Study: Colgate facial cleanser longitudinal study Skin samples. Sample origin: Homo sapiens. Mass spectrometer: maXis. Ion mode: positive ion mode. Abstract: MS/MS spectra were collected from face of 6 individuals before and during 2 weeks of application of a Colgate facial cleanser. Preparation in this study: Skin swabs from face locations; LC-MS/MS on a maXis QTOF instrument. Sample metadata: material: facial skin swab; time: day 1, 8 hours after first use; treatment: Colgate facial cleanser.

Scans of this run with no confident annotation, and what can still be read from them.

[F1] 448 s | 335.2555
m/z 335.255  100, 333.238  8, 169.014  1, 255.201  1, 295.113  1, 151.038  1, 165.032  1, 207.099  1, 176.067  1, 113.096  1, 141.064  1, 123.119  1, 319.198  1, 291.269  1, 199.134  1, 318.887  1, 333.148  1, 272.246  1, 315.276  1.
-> Ion formula probably C21H35O3+. This scan alone may not settle the call.

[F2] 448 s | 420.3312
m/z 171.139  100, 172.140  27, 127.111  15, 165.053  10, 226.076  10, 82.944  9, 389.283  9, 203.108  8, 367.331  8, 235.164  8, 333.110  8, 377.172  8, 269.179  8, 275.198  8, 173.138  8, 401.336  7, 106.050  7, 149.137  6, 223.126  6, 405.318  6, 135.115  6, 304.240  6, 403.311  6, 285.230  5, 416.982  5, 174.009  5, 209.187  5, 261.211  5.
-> Ion formula probably C22H46NO6+.

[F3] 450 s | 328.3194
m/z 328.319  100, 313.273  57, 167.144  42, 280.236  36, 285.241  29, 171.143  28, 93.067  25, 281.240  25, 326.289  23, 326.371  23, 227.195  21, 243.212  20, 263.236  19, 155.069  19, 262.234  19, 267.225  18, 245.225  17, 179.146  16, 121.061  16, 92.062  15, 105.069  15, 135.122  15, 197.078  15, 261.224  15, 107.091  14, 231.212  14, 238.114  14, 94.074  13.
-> Ion formula probably C20H42NO2+. Some main peaks are unassigned, so the spectrum may be mixed.

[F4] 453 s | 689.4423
m/z 689.444  100 (C34H66NaO12+ (precursor)), 631.432  12 (C32H64NaO10+), 365.138  7, 632.442  4, 347.254  3, 687.467  3, 451.221  3, 633.455  2, 425.386  2, 345.232  2, 421.279  1 (C21H41O8+), 204.152  1, 365.201  1, 339.244  1, 348.260  1, 435.328  1 (C23H47O7+), 236.123  1, 349.271  1, 538.395  1, 159.116  1 (C12H15+), 256.142  1, 261.101  1, 195.133  1, 265.067  1, 147.116  1 (C11H15+), 687.416  1, 263.239  1, 346.245  1.
-> [M+Na]+ of C34H66O12; a weak lead is CCCCCCCCCCCCCCCC(=O)OCCOCCOCCOCCOCCOCCOCCOCCOCC(=O)O or something close to it. This scan alone may not settle the call.
Chance of each structure for C34H66O12 [M+Na]+: CCCCCCCCCCCCCCCC(=O)OCCOCCOCCOCCOCCOCCOCCOCCOCC(=O)O (67%) | something else (33%)

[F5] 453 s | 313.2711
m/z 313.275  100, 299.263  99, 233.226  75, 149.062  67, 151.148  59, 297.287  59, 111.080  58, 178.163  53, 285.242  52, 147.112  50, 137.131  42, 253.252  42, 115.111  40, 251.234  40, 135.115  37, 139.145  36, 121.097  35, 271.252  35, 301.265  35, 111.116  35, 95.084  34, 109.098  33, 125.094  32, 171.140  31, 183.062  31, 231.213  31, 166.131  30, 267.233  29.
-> Composition C19H37O3+; not identified further. This scan alone may not settle the call.

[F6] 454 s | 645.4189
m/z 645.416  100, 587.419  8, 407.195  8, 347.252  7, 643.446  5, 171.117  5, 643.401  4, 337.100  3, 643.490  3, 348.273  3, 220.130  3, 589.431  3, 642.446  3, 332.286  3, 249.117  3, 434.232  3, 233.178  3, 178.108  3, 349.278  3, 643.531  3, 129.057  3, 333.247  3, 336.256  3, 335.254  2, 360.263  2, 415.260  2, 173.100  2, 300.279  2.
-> Composition C32H62NaO11+; not identified further. This scan alone may not settle the call.

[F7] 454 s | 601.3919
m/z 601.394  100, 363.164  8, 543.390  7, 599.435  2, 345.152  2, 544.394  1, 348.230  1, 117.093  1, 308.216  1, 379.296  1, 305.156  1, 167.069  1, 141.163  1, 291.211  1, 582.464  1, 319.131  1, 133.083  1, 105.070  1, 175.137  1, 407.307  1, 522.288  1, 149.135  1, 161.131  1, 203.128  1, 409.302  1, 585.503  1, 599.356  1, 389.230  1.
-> Low-mass fragments fit 141.163 C10H21+, 105.070 C8H9+. No formula scored well. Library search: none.

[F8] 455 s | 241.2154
m/z 241.216  100 (C15H29O2+ (precursor)), 209.189  77 (C14H25O+), 191.179  59 (C14H23+), 121.101  10 (C9H13+), 95.085  10 (C7H11+), 109.102  10 (C8H13+), 192.183  9, 210.193  9, 135.117  8, 111.080  6 (C7H11O+), 111.117  5 (C8H15+), 97.101  5 (C7H13+), 125.131  5 (C9H17+), 107.085  4 (C8H11+), 97.063  4 (C6H9O+), 157.123  4 (C9H17O2+), 149.133  4, 171.137  3 (C10H19O2+), 93.071  3, 125.096  2, 129.094  2, 139.111  2, 153.129  2, 123.117  2, 113.094  2, 115.074  1, 81.071  1, 167.179  1.
-> A weak lead: FA 14:1 methyl ester, C15H28O2, [M+H]+.

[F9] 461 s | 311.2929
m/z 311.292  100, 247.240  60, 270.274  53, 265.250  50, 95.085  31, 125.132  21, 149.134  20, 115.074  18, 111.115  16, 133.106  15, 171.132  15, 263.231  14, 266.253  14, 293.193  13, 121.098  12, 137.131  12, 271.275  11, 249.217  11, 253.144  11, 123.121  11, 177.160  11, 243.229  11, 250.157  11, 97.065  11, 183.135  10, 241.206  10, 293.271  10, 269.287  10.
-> Composition C20H39O2+; not identified further.

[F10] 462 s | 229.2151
m/z 229.216  100 (C14H29O2+ (precursor)), 201.184  90 (C12H25O2+), 219.194  16, 202.189  12, 103.074  8 (C5H11O2+), 89.060  7, 125.093  3, 95.085  2, 131.108  2, 163.152  2, 123.115  2, 98.068  2, 115.077  2, 182.160  2, 184.189  2, 117.092  2, 181.160  2, 183.175  2, 175.148  1, 97.064  1, 219.142  1, 221.194  1, 111.115  1, 111.077  1, 201.077  1, 163.095  1, 199.164  1, 211.144  1.
-> [M+H]+ of C14H28O2; a weak lead is Ethyl dodecanoate, CCCCCCCCCCCC(=O)OCC or something close to it. Class: Fatty Acyls.
Chance of each structure for C14H28O2 [M+H]+: Ethyl dodecanoate, CCCCCCCCCCCC(=O)OCC (67%) | something else (33%)

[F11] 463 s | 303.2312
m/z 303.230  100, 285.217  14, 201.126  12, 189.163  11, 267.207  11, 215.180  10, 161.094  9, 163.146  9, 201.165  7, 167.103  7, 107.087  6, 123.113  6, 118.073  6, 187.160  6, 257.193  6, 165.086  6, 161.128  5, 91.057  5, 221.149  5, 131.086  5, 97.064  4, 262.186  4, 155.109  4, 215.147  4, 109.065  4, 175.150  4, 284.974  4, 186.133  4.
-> Composition C20H31O2+; not identified further.

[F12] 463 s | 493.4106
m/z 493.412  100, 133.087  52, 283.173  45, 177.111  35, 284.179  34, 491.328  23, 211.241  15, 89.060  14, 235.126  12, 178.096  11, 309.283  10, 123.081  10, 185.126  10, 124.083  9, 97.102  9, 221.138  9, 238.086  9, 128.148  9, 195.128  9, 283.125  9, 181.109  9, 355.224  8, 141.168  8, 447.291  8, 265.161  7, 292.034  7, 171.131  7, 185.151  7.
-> Composition C27H57O7+; not identified further. This scan alone may not settle the call.

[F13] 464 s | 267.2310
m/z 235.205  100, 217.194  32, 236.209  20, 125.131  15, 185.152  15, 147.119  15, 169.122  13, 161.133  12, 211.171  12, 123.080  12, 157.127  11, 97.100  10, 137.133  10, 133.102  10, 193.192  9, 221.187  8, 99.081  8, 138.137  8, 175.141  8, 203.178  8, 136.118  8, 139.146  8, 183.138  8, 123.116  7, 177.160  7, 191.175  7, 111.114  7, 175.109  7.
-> Losses from the precursor: CH4O to 235.205. Tentative formulas, best first: C17H31O2+ (score 0.54, explains 60%). Under C17H31O2+: assigned ions: 235.205 C16H27O+, 217.194 C16H25+, 203.178 C15H23+, 185.152 C11H21O2+, 183.138 C11H19O2+, 169.122 C10H17O2+, 139.146 C10H19+, 137.133 C10H17+, 133.102 C10H13+, 125.131 C9H17+, 123.116 C9H15+, 123.080 C8H11O+, 99.081 C6H11O+, 97.100 C7H13+. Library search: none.

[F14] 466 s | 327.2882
m/z 281.248  100 (C18H33O2+), 327.285  28 (C20H39O3+ (precursor)), 282.249  24, 263.237  13 (C18H31O+), 97.101  13 (C7H13+), 311.293  12, 266.252  10, 284.293  10, 111.114  9, 207.175  8, 211.163  7, 248.247  7, 167.142  7 (C11H19O+), 165.128  7 (C11H17O+), 265.252  7 (C18H33O+), 175.146  7 (C13H19+), 295.261  7 (C19H35O2+), 179.145  6, 109.102  6 (C8H13+), 225.183  5 (C14H25O2+), 299.254  5, 83.088  5, 183.132  5, 125.130  4, 193.162  4, 181.163  4, 247.238  4, 214.188  4.
-> Ion C20H39O3+, likely [M+H]+ of C20H38O3; structure open.

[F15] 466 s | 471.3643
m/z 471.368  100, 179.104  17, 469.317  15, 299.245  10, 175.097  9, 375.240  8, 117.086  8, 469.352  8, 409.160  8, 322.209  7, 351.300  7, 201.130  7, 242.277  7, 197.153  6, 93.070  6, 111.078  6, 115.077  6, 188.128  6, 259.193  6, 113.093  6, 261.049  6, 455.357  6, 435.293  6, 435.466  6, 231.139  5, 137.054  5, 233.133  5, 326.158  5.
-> Ion formula probably C27H51O6+. This scan alone may not settle the call.
